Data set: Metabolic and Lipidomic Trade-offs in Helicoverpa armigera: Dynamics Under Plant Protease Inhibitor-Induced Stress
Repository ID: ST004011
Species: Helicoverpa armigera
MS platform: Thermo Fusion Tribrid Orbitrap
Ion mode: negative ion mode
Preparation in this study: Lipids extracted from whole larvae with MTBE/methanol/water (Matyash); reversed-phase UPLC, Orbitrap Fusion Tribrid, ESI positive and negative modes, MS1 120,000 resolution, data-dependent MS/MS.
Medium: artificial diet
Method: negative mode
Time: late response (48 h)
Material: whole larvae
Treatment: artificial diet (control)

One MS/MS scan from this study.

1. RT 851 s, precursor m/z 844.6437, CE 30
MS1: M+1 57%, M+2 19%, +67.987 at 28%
87.0644 6
91.9738 6
96.9599 6
126.1589 6
279.2331 100 C18H31O2-
434.6882 7
522.3937 10 C27H57NO6P-
660.8498 7
Tentatively the lipid PC O-38:2 (C46H90NO7P, [M+HCOO]-). This scan alone may not settle the call.
